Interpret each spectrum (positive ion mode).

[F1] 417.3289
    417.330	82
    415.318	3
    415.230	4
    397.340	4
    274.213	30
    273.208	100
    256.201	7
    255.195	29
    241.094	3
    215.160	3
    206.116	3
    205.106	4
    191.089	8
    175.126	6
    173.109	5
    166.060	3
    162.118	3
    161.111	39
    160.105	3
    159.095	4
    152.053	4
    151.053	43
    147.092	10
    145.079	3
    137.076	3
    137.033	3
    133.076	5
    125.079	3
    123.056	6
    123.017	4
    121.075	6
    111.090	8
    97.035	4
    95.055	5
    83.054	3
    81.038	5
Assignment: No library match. Formula: undetermined. Small ions: 133.076 C8H9N2+, 121.075 C7H9N2+. RT = 7.7 min

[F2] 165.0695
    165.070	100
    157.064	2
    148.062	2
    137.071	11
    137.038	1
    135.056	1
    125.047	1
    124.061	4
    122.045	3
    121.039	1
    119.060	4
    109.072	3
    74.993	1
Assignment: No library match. Formula: undetermined. RT = 7.9 min

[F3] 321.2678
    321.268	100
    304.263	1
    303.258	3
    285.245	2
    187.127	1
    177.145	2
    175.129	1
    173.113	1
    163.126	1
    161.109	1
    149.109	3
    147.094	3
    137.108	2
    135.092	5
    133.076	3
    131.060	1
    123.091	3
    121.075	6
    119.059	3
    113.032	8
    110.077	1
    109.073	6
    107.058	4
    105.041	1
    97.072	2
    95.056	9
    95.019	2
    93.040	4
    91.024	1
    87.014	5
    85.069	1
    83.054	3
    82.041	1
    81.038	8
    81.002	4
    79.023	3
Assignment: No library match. Formula: undetermined. Losses from the precursor: 2 H2O to 285.245. RT = 8.0 min

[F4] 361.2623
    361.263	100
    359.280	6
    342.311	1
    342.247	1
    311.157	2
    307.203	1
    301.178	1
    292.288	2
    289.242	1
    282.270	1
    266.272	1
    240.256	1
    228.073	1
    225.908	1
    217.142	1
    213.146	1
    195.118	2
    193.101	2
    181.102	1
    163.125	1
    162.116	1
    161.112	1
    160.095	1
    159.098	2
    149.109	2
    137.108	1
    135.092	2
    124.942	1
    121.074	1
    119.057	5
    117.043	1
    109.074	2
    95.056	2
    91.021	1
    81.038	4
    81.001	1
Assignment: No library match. Formula: undetermined. Small ions: 137.108 C8H13N2+, 135.092 C8H11N2+. RT = 8.0 min

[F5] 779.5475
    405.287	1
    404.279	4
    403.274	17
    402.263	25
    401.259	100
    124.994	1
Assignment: Ion formula C46H76NaO8+; adduct and structure open. Much of the strong signal is not assigned to this ion. RT = 8.1 min

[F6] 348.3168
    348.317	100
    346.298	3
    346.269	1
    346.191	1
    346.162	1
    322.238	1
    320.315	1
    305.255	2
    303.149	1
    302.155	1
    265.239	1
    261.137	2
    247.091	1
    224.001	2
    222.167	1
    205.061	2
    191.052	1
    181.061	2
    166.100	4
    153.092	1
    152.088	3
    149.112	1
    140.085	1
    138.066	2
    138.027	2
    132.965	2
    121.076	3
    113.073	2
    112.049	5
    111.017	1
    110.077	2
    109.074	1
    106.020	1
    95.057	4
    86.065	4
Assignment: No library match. Formula: undetermined. Small ions: 138.066 C6H8N3O+, 121.076 C7H9N2+. RT = 8.1 min

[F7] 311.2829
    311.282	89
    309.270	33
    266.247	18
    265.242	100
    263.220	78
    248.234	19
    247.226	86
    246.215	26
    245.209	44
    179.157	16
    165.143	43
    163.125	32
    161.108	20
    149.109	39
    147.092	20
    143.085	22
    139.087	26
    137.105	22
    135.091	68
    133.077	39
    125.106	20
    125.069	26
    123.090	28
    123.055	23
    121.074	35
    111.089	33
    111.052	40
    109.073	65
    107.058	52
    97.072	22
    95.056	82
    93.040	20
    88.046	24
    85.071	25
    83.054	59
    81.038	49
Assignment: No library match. Formula: undetermined. RT = 8.2 min

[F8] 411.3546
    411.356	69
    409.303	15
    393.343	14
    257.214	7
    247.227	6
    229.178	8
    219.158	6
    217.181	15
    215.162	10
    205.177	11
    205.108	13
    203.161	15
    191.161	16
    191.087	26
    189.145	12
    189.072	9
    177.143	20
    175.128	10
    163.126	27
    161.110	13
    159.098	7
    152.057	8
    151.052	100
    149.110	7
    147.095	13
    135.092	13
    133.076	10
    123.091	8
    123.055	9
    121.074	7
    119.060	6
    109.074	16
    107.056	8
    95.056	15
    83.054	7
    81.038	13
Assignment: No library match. Formula: undetermined. Losses from the precursor: H2O to 393.343. Small ions: 135.092 C8H11N2+, 133.076 C8H9N2+, 123.091 C7H11N2+, 119.060 C7H7N2+. RT = 8.3 min

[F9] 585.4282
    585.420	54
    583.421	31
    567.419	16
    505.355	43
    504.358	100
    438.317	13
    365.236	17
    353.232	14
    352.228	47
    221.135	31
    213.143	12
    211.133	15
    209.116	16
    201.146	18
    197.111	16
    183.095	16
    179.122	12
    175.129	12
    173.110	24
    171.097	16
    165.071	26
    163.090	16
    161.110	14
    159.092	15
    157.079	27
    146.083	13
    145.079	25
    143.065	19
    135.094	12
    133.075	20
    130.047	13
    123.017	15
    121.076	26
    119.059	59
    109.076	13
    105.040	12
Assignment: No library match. Formula: undetermined. Small ions: 159.092 C10H11N2+, 133.075 C8H9N2+, 121.076 C7H9N2+, 109.076 C6H9N2+. RT = 8.4 min

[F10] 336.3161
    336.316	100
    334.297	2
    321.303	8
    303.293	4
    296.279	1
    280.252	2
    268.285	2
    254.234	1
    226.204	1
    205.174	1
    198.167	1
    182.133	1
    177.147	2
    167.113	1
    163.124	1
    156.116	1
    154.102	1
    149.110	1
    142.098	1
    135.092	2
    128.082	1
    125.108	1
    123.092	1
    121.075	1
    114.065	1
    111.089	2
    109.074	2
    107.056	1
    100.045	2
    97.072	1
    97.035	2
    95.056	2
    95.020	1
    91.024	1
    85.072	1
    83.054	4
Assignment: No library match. Formula: undetermined. Losses from the precursor: C4H8 to 280.252. Small ions: 123.092 C7H11N2+, 121.075 C7H9N2+. RT = 8.5 min

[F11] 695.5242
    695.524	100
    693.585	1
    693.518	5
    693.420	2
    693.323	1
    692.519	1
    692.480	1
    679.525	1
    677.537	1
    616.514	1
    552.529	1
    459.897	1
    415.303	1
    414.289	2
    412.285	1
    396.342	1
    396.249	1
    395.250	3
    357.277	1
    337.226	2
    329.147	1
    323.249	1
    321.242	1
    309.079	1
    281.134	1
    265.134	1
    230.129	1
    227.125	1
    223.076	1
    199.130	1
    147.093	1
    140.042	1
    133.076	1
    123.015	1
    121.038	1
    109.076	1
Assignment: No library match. Formula: undetermined. Small ions: 133.076 C8H9N2+, 109.076 C6H9N2+. RT = 8.5 min

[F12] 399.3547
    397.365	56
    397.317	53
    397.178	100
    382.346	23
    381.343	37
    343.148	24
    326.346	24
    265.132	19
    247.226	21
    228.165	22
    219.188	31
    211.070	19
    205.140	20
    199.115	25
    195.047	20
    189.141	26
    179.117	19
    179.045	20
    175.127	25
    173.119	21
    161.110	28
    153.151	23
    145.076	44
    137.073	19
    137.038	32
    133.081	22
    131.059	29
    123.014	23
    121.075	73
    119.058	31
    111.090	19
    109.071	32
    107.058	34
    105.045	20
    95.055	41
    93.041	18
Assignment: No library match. Formula: undetermined. Losses from the precursor: H2O to 381.343. Small ions: 145.076 C9H9N2+, 105.045 C6H5N2+. RT = 8.7 min

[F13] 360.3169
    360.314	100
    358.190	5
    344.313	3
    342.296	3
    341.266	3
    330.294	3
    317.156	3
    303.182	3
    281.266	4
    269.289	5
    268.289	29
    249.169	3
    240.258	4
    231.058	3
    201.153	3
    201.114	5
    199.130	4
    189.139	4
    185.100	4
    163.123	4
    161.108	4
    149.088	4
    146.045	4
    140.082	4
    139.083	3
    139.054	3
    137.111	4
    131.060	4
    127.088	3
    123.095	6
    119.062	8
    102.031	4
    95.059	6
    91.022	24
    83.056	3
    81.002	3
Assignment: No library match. Formula: undetermined. Small ions: 131.060 C8H7N2+. RT = 8.7 min

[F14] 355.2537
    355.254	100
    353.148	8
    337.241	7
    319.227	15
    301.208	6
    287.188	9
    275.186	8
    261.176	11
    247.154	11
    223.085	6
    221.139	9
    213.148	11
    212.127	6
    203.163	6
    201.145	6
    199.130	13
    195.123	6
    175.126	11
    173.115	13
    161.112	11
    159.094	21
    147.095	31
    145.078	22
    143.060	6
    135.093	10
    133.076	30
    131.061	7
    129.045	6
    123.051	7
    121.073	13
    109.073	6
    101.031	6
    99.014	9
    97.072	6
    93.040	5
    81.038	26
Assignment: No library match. Formula: undetermined. Losses from the precursor: H2O to 337.241. Small ions: 143.060 C9H7N2+, 133.076 C8H9N2+. RT = 8.7 min

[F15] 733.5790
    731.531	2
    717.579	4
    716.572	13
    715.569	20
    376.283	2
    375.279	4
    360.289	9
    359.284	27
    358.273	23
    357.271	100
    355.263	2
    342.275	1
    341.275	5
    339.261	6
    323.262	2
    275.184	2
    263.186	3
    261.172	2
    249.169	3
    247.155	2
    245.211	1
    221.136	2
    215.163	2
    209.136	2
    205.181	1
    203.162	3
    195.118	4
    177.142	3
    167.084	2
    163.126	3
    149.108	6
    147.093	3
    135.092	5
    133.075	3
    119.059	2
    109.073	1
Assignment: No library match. Candidate ion formulas, none certain: C40H81N2O7S+ (score 0.09, explains 94%). RT = 8.8 min

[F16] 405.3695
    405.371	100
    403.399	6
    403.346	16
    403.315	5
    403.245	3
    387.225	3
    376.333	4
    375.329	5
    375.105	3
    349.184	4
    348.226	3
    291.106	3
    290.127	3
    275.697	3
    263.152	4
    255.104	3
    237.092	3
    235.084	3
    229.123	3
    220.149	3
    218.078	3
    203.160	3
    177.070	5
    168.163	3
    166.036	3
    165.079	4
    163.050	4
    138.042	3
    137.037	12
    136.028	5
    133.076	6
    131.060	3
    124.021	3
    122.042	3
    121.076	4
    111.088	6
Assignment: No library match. Formula: undetermined. Small ions: 133.076 C8H9N2+, 131.060 C8H7N2+, 121.076 C7H9N2+. RT = 9.0 min

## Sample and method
Organism or sample type: Homo sapiens
MS platform: maXis
Treatment: storage in 100% ethanol
Material: feces on swab
Project: 20200205 FecalKit LCMS Evaluation
Tags: fecal, swabs
